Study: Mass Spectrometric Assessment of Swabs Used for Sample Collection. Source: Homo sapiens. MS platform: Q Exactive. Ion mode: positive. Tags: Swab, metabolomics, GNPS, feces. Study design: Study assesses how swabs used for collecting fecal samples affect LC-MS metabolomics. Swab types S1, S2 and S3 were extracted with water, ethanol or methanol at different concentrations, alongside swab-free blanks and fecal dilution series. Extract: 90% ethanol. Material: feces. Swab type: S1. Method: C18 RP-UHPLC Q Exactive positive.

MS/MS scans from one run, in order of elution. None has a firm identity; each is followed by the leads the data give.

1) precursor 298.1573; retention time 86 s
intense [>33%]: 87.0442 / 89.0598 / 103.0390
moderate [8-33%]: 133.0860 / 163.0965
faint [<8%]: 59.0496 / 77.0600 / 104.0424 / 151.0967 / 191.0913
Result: Best ion formula, uncertain: C12H25O8+. What was isolated is the M+1 isotope of that ion. (p = 0.57)

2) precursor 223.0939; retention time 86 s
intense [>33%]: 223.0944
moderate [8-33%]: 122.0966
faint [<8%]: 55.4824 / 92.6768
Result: Best ion formula, uncertain: C10H16NaO4+. This ion alone may not settle the call.

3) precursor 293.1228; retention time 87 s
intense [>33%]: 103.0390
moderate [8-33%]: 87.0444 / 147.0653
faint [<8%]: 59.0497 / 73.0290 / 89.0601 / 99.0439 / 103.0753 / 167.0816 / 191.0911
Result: [M+H]+ of C12H20O8; a weak lead is 1,4,7,10,13,16-hexaoxacyclooctadecane-2,6-dione, O=C1COCC(=O)OCCOCCOCCOCCO1 or something close to it. Likely class: Carboxylic acids and derivatives. (p = 0.50).
Chance of each structure for C12H20O8 [M+H]+: 16% 1,4,7,10,13,16-hexaoxacyclooctadecane-2,11-dione, O=C1COCCOCCOC(=O)COCCOCCO1; 14% 1,4,7,10,13,16-hexaoxacyclooctadecane-2,6-dione, O=C1COCC(=O)OCCOCCOCCOCCO1; 5% 1,4,7,10,13,16-hexaoxacyclooctadecane-2,9-dione, O=C1COCCOCC(=O)OCCOCCOCCO1; 65% none of these
Peak assignments: 59.0497 C3H7O+; 87.0444 C4H7O2+; 89.0601 C4H9O2+; 99.0439 C5H7O2+; 103.0390 C4H7O3+; 147.0653 C6H11O4+

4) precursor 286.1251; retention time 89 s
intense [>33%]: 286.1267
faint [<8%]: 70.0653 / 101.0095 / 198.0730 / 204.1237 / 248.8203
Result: Best ion formula, uncertain: C11H21NNaO6+. A better scan would help confirm this. (p = 0.83).
Peak assignments: 70.0653 C4H8N+; 198.0730 C7H13NNaO4+ (C4H8O2 lost); 204.1237 C9H18NO4+ (C2H3NaO2 lost); 286.1267 precursor

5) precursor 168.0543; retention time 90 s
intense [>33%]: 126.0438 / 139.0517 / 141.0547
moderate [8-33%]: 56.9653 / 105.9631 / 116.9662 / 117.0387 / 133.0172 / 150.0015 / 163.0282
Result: Neutral losses: H2O + NH3 to 133.0172, C2H2O to 126.0438.

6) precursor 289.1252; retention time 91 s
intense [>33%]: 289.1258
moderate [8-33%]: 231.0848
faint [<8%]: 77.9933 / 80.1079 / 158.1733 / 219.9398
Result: Tentative formulas, best first: C17H21O2S+ 0.12.

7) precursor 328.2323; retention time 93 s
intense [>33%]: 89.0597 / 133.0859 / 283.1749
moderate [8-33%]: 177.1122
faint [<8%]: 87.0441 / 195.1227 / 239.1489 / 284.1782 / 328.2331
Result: Tentatively CCOCCOCCOCCOCCOCCOCCO (C14H30O7, [M+NH4]+). Likely class: Organooxygen compounds. (p = 0.63).
Chance of each structure for C14H30O7 [M+NH4]+: 63% CCOCCOCCOCCOCCOCCOCCO; 37% none of these
Peak assignments: 89.0597 C4H9O2+; 195.1227 C8H19O5+; 283.1749 C12H27O7+ (C2H7N lost); 328.2331 precursor

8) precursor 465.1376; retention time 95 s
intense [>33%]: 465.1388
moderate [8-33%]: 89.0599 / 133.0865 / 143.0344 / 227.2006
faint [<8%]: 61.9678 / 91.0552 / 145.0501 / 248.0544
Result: Low-mass fragments fit 89.0599 C4H9O2+.

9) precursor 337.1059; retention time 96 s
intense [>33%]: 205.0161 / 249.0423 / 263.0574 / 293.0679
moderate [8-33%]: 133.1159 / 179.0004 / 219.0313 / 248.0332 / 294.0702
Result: Tentative formulas, best first: C15H18ClN4O3+ 0.15; C14H18N4O4P+ 0.14.

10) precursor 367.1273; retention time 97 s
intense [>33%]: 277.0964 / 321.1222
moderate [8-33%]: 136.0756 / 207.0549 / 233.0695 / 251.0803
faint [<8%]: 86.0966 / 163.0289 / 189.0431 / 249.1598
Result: Neutral losses: CH2O2 to 321.1222. Low-mass fragments fit 136.0756 C8H10NO+.

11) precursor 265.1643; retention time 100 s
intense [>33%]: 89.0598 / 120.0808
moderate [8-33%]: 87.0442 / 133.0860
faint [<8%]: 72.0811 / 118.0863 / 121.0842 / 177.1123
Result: Low-mass fragments fit 120.0808 C8H10N+, 89.0598 C4H9O2+, 87.0442 C4H7O2+.

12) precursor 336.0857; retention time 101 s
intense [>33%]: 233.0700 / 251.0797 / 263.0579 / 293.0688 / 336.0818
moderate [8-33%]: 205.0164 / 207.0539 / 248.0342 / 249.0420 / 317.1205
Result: Likely metal adduct ion. (p = 0.56)

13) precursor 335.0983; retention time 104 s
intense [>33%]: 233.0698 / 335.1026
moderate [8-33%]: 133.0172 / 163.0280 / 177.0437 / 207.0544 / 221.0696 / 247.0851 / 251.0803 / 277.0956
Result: Likely metal adduct ion. (p = 0.61)

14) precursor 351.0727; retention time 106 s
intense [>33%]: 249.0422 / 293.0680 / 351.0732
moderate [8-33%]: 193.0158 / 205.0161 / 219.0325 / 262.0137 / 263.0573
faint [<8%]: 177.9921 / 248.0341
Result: Reads as iron adduct ion (FeC12H23O8+). (p = 0.72)

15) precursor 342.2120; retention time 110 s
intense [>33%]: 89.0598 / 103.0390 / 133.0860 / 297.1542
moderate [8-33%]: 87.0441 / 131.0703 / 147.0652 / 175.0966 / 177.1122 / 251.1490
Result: [M+NH4]+ of C14H28O8; a weak lead is CCOC(=O)COCCOCCOCCOCCOCCO or something close to it. (p = 0.51).
Chance of each structure for C14H28O8 [M+NH4]+: 42% CCOC(=O)COCCOCCOCCOCCOCCO; 58% none of these
Peak assignments: 87.0441 C4H7O2+; 89.0598 C4H9O2+; 103.0390 C4H7O3+; 131.0703 C6H11O3+; 147.0652 C6H11O4+; 175.0966 C8H15O4+; 251.1490 C11H23O6+ (C3H9NO2 lost); 297.1542 C12H25O8+ (C2H7N lost)

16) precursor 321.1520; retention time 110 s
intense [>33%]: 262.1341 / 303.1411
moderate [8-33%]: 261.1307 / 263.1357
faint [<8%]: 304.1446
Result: Neutral losses: H2O to 303.1411, C2H4O2 to 261.1307.

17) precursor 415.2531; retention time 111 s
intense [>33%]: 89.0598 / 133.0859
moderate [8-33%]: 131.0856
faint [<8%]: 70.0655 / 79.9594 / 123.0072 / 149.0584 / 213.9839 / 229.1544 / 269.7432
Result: [M+H]+ of C18H38O10, probably Nonaethylene glycol, OCCOCCOCCOCCOCCOCCOCCOCCOCCO. (p = 0.72).
Chance of each structure for C18H38O10 [M+H]+: 72% Nonaethylene glycol, OCCOCCOCCOCCOCCOCCOCCOCCOCCO; 28% none of these
Peak assignments: 89.0598 C4H9O2+ from *CCOCCO; 131.0856 C10H11+

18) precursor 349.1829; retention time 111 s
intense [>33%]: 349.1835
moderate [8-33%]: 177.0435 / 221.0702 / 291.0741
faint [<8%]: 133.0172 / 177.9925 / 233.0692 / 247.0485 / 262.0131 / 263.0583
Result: Composition C14H30NaO8+; not identified further. This ion alone may not settle the call.

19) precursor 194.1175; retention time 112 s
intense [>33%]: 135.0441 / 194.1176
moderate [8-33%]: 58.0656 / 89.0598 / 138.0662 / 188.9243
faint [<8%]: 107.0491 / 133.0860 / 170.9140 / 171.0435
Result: [M]+ of C11H16NO2; a weak lead is (4-carboxyphenyl)methyl-trimethylazanium, C[N+](C)(C)Cc1ccc(C(=O)O)cc1 or something close to it. (p = 0.51).
Chance of each structure for C11H16NO2 [M]+: 49% (4-carboxyphenyl)methyl-trimethylazanium, C[N+](C)(C)Cc1ccc(C(=O)O)cc1; 3% (3-carboxyphenyl)methyl-trimethylazanium, C[N+](C)(C)Cc1cccc(C(=O)O)c1; 48% none of these
Peak assignments: 58.0656 C3H8N+; 107.0491 C7H7O+ (C4H9NO lost); 135.0441 C8H7O2+ (C3H9N lost); 194.1176 precursor

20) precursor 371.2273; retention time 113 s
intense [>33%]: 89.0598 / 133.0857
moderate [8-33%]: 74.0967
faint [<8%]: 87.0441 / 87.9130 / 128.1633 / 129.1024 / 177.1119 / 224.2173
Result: Tentatively Octaethylene glycol, OCCOCCOCCOCCOCCOCCOCCOCCO (C16H34O9, [M+H]+). Likely class: Organooxygen compounds. (p = 0.63).
Chance of each structure for C16H34O9 [M+H]+: 63% Octaethylene glycol, OCCOCCOCCOCCOCCOCCOCCOCCO; 37% none of these
Peak assignments: 87.0441 C4H7O2+; 89.0598 C4H9O2+

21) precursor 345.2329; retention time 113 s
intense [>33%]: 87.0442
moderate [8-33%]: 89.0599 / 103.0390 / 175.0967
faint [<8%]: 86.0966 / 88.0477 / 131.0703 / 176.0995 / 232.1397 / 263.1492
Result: Low-mass fragments fit 131.0703 C6H11O3+, 103.0390 C4H7O3+, 89.0599 C4H9O2+, 87.0442 C4H7O2+.

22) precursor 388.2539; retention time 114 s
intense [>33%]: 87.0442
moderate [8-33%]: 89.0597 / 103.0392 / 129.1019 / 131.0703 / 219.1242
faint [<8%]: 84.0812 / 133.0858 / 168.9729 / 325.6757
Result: Tentatively Octaethylene glycol, OCCOCCOCCOCCOCCOCCOCCOCCO (C16H34O9, [M+NH4]+). (p = 0.63).
Chance of each structure for C16H34O9 [M+NH4]+: 63% Octaethylene glycol, OCCOCCOCCOCCOCCOCCOCCOCCO; 37% none of these
Peak assignments: 87.0442 C4H7O2+; 89.0597 C4H9O2+; 103.0392 C4H7O3+; 131.0703 C6H11O3+

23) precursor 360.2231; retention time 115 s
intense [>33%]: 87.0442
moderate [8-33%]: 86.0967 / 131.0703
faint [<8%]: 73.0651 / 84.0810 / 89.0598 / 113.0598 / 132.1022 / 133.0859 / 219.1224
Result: Low-mass fragments fit 131.0703 C6H11O3+, 113.0598 C6H9O2+, 87.0442 C4H7O2+, 86.0967 C5H12N+.

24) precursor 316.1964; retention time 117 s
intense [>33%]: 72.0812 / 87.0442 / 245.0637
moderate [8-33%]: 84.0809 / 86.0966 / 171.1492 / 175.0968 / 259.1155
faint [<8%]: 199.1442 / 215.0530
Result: Best ion formula, uncertain: C12H30NO8+. This ion alone may not settle the call. (p = 0.72).
Peak assignments: 72.0812 C4H10N+; 84.0809 C5H10N+; 86.0966 C5H12N+; 87.0442 C4H7O2+

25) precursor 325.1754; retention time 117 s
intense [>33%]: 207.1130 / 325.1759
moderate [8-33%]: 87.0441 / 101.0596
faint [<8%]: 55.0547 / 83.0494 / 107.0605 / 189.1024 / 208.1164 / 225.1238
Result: Best ion formula, uncertain: C16H25N2O5+. This ion alone may not settle the call. (p = 0.72).
Peak assignments: 55.0547 C4H7+; 83.0494 C5H7O+; 87.0441 C4H7O2+; 101.0596 C5H9O2+; 107.0605 C6H7N2+; 189.1024 C11H13N2O+; 207.1130 C11H15N2O2+; 225.1238 C11H17N2O3+; 325.1759 precursor

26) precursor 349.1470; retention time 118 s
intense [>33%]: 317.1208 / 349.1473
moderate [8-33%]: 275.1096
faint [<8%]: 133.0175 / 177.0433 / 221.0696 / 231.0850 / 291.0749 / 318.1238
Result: Ion C13H26NaO9+, likely [M+Na]+ of C13H26O9; structure open. (p = 0.80).
Peak assignments: 231.0850 C8H16NaO6+; 275.1096 C10H20NaO7+ (C3H6O2 lost); 317.1208 C12H22NaO8+ (CH4O lost); 349.1473 precursor

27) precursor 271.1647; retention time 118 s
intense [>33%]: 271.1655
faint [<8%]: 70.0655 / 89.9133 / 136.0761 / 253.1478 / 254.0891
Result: Best ion formula, uncertain: C13H23N2O4+. (p = 0.51).
Peak assignments: 70.0655 C4H8N+; 136.0761 C8H10NO+; 271.1655 precursor

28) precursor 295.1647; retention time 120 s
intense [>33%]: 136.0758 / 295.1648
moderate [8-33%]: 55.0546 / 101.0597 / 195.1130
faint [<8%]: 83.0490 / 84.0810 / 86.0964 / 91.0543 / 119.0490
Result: Likely H-Tyr-Leu-OH, CC(C)CC(NC(=O)C(N)Cc1ccc(O)cc1)C(=O)O or a close isomer (C15H22N2O4, [M+H]+). Likely class: Carboxylic acids and derivatives. (p = 0.86).
Chance of each structure for C15H22N2O4 [M+H]+: 15% H-Tyr-Ile-OH, CCC(C)C(NC(=O)C(N)Cc1ccc(O)cc1)C(=O)O; 9% H-Tyr-Leu-OH, CC(C)CC(NC(=O)C(N)Cc1ccc(O)cc1)C(=O)O; 76% none of these
Peak assignments: 55.0546 C4H7+; 101.0597 C5H9O2+; 136.0758 C8H10NO+; 195.1130 C10H15N2O2+; 295.1648 precursor

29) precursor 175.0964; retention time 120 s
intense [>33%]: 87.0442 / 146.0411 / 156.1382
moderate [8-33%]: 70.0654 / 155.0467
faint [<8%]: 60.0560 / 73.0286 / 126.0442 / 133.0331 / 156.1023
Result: Low-mass fragments fit 87.0442 C4H7O2+, 73.0286 C3H5O2+, 70.0654 C4H8N+.

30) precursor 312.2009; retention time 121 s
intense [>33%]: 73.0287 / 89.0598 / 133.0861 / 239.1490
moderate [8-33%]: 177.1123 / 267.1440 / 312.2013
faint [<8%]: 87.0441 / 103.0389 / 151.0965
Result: Neutral losses: C2H7N to 267.1440. Tentative formulas, best first: C13H30NO7+ 0.80. Assuming C13H30NO7+: main product ions: 267.1440 C11H23O7+, 239.1490 C10H23O6+, 151.0965 C6H15O4+, 89.0598 C4H9O2+, 87.0441 C4H7O2+, 73.0287 C3H5O2+.
